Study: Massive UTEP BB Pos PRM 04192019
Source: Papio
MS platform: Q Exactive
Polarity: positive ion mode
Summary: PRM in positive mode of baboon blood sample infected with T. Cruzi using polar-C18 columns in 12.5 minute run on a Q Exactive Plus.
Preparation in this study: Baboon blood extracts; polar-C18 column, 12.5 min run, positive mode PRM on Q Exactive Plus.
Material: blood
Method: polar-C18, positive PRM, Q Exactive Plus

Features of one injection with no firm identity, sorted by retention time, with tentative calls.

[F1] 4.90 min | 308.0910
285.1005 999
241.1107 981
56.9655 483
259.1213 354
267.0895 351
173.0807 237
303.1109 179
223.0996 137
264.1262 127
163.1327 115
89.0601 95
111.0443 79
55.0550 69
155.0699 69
Likely metal adduct ion.

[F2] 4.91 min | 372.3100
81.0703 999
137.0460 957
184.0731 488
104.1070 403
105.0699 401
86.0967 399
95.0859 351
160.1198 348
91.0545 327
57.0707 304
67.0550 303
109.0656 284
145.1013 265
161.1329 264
Small ions: 161.1329 C12H17+, 104.1070 C5H14NO+, 95.0859 C7H11+, 91.0545 C7H7+, 86.0967 C5H12N+, 81.0703 C6H9+, 67.0550 C5H7+, 57.0707 C4H9+.

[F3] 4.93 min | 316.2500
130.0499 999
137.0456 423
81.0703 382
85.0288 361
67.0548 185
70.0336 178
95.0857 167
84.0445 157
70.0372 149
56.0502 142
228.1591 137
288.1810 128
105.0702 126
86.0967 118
Ion formula probably C17H34NO4+.
Peaks:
- 228.1591: C12H22NO3+ (C5H12O lost)
- 130.0499: C5H8NO3+ (C12H26O lost)
- 105.0702: C8H9+
- 95.0857: C7H11+
- 86.0967: C5H12N+
- 85.0288: C4H5O2+
- 84.0445: C4H6NO+
- 81.0703: C6H9+
- 67.0548: C5H7+
- 56.0502: C3H6N+

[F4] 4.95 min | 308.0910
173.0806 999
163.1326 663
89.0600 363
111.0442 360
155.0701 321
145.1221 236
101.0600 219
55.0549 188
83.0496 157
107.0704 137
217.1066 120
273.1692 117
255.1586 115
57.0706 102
Small ions: 107.0704 C4H11O3+, 89.0600 C4H9O2+, 57.0706 C4H9+, 55.0549 C4H7+. Candidate ion formulas, none certain: C10H18N3O6S+ (score 0.15, explains 88%).

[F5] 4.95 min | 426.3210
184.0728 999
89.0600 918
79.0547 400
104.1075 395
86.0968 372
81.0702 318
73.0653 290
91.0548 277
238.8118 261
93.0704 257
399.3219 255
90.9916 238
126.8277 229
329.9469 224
Small ions: 104.1075 C5H14NO+, 93.0704 C7H9+, 91.0548 C7H7+, 89.0600 C4H9O2+, 86.0968 C5H12N+, 81.0702 C6H9+, 79.0547 C6H7+.

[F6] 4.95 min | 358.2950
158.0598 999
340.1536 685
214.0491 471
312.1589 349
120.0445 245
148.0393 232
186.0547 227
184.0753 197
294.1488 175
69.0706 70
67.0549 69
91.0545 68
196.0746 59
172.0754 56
Ion formula probably C20H40NO4+. A better scan would help confirm this.

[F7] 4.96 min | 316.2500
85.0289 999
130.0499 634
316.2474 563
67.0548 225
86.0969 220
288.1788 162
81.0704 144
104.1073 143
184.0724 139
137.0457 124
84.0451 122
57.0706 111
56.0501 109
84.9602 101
Ion formula probably C17H34NO4+.
Peaks:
- 316.2474: C17H34NO4+ (precursor)
- 130.0499: C5H8NO3+ (C12H26O lost)
- 104.1073: C5H14NO+
- 86.0969: C5H12N+
- 85.0289: C4H5O2+
- 84.0451: C4H6NO+
- 81.0704: C6H9+
- 67.0548: C5H7+
- 57.0706: C4H9+
- 56.0501: C3H6N+

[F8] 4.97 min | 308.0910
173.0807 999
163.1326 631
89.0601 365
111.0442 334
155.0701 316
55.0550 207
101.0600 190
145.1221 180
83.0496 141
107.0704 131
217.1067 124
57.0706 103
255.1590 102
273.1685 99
Small ions: 107.0704 C4H11O3+, 89.0601 C4H9O2+, 57.0706 C4H9+, 55.0550 C4H7+. Candidate ion formulas, none certain: C10H18N3O6S+ (score 0.18, explains 85%).

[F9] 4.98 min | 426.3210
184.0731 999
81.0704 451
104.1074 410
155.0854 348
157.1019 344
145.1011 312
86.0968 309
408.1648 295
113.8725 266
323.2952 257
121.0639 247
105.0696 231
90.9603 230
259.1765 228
Small ions: 157.1019 C12H13+, 104.1074 C5H14NO+, 86.0968 C5H12N+, 81.0704 C6H9+.

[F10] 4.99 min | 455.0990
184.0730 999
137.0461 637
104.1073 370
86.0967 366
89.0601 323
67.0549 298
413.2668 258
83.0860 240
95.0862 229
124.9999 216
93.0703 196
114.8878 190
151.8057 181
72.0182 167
Small ions: 104.1073 C5H14NO+, 95.0862 C7H11+, 93.0703 C7H9+, 89.0601 C4H9O2+, 86.0967 C5H12N+, 83.0860 C6H11+, 67.0549 C5H7+.

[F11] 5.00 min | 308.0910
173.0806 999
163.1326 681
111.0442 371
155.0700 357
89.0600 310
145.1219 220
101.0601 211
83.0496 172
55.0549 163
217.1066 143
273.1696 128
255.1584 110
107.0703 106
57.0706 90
Small ions: 107.0703 C4H11O3+, 89.0600 C4H9O2+, 57.0706 C4H9+, 55.0549 C4H7+. Candidate ion formulas, none certain: C10H18N3O6S+ (score 0.16, explains 83%).

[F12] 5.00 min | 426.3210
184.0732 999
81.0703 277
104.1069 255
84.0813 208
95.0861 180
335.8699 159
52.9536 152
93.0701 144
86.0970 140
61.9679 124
Small ions: 104.1069 C5H14NO+, 95.0861 C7H11+, 93.0701 C7H9+, 86.0970 C5H12N+, 84.0813 C5H10N+, 81.0703 C6H9+.

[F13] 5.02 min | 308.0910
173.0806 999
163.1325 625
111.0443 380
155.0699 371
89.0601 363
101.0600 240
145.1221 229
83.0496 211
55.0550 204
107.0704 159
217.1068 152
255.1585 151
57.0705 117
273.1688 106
Small ions: 107.0704 C4H11O3+, 89.0601 C4H9O2+, 57.0705 C4H9+, 55.0550 C4H7+. Candidate ion formulas, none certain: C10H18N3O6S+ (score 0.18, explains 85%).

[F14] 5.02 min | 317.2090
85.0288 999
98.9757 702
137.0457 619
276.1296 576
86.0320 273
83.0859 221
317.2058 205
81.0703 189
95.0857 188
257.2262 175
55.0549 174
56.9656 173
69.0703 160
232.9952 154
Ion formula C20H29O3+; adduct and structure open. A better scan would help confirm this.

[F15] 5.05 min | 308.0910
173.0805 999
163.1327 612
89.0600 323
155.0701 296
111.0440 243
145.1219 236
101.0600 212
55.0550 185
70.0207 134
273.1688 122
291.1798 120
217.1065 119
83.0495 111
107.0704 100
Small ions: 107.0704 C4H11O3+, 89.0600 C4H9O2+, 55.0550 C4H7+. Candidate ion formulas, none certain: C10H18N3O6S+ (score 0.14, explains 84%).

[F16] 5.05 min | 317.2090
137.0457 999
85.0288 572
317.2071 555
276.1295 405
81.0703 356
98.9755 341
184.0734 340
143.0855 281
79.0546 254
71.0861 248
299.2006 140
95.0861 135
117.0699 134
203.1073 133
Precursor loses H2O to 299.2006. Small ions: 117.0699 C9H9+, 95.0861 C7H11+, 85.0288 C4H5O2+, 81.0703 C6H9+, 79.0546 C6H7+, 71.0861 C5H11+.

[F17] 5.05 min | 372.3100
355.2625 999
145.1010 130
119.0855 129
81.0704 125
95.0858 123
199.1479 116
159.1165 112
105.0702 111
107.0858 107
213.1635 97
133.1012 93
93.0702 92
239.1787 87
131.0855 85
Ion formula C21H42NO4+; adduct and structure open. A better scan would help confirm this. Much of the strong signal is not assigned to this ion.

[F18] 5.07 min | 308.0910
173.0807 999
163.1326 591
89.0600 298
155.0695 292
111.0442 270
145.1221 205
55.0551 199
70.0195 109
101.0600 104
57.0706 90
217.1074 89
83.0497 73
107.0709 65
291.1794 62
Small ions: 107.0709 C4H11O3+, 89.0600 C4H9O2+, 57.0706 C4H9+, 55.0551 C4H7+. Candidate ion formulas, none certain: C10H18N3O6S+ (score 0.12, explains 81%).

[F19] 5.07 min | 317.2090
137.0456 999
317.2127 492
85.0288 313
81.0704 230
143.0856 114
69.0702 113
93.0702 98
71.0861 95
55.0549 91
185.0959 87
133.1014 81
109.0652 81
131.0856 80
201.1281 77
Ion formula C20H29O3+; adduct and structure open.

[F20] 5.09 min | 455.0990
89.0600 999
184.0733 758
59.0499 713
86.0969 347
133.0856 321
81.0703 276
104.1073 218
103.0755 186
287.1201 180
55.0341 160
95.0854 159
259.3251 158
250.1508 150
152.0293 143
Small ions: 104.1073 C5H14NO+, 89.0600 C4H9O2+, 86.0969 C5H12N+, 81.0703 C6H9+, 59.0499 C3H7O+.

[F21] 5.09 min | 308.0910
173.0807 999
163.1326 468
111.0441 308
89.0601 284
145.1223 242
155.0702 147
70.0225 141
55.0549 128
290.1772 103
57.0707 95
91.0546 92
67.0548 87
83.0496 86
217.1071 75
Small ions: 91.0546 C7H7+, 89.0601 C4H9O2+, 67.0548 C5H7+, 57.0707 C4H9+, 55.0549 C4H7+. Candidate ion formulas, none certain: C10H18N3O6S+ (score 0.21, explains 90%).

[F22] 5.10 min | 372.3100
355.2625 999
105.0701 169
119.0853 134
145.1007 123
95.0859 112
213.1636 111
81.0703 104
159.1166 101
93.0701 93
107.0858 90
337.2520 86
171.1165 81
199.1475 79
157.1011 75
Ion formula C21H42NO4+; adduct and structure open. A better scan would help confirm this. Much of the strong signal is not assigned to this ion.

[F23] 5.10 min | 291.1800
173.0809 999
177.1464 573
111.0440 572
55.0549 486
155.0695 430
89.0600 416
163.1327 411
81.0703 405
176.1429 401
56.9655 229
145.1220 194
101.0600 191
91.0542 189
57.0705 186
[M+H]+ of C14H26O6; a weak lead is 6-[2-(2-butoxyethoxy)ethoxy]-6-oxohexanoic acid, CCCCOCCOCCOC(=O)CCCCC(=O)O or something close to it.
Peaks:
- 173.0809: C8H13O4+ (C6H14O2 lost)
- 163.1327: C8H19O3+ (C6H8O3 lost)
- 155.0695: C8H11O3+ (C6H16O3 lost)
- 145.1220: C8H17O2+ (C6H10O4 lost)
- 111.0440: C6H7O2+ (C8H20O4 lost)
- 101.0600: C5H9O2+ (C9H18O4 lost)
- 91.0542: C7H7+
- 89.0600: C4H9O2+
- 81.0703: C6H9+
- 57.0705: C4H9+
- 55.0549: C4H7+
Ranked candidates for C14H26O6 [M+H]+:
- 0.43 6-[2-(2-butoxyethoxy)ethoxy]-6-oxohexanoic acid, CCCCOCCOCCOC(=O)CCCCC(=O)O
- 0.57 something else

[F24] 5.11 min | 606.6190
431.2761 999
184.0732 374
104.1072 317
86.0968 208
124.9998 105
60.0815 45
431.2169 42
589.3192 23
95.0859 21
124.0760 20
Small ions: 104.1072 C5H14NO+, 86.0968 C5H12N+.

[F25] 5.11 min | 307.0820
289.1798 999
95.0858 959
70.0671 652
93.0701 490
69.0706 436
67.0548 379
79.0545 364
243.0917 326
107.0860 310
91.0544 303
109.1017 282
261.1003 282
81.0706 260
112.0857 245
Ion formula probably C16H11N4O3+. The call may need more than this one scan.

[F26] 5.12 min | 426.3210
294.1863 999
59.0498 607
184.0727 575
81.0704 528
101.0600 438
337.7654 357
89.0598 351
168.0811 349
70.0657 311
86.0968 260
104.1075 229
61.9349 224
Small ions: 104.1075 C5H14NO+, 89.0598 C4H9O2+, 86.0968 C5H12N+, 81.0704 C6H9+, 70.0657 C4H8N+, 59.0498 C3H7O+.

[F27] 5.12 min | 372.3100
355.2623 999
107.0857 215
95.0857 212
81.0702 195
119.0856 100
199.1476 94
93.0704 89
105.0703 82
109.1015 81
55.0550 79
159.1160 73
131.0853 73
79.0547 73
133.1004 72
Ion formula C21H42NO4+; adduct and structure open. A better scan would help confirm this. Much of the strong signal is not assigned to this ion.

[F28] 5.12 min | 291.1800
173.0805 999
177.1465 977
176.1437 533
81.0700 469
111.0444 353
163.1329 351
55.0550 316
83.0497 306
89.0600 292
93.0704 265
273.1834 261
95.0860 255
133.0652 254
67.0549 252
[M+H]+ of C14H26O6; a weak lead is 6-[2-(2-butoxyethoxy)ethoxy]-6-oxohexanoic acid, CCCCOCCOCCOC(=O)CCCCC(=O)O or something close to it.
Peaks:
- 173.0805: C8H13O4+ (C6H14O2 lost)
- 163.1329: C8H19O3+ (C6H8O3 lost)
- 133.0652: C9H9O+ (C5H18O5 lost)
- 111.0444: C6H7O2+ (C8H20O4 lost)
- 95.0860: C7H11+ (C7H16O6 lost)
- 93.0704: C7H9+ (C7H18O6 lost)
- 89.0600: C4H9O2+
- 83.0497: C5H7O+
- 81.0700: C6H9+
- 67.0549: C5H7+
- 55.0550: C4H7+
Ranked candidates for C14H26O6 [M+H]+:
- 0.43 6-[2-(2-butoxyethoxy)ethoxy]-6-oxohexanoic acid, CCCCOCCOCCOC(=O)CCCCC(=O)O
- 0.57 something else

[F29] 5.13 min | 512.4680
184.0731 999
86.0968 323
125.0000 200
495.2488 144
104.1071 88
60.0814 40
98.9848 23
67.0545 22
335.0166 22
Small ions: 104.1071 C5H14NO+, 86.0968 C5H12N+.
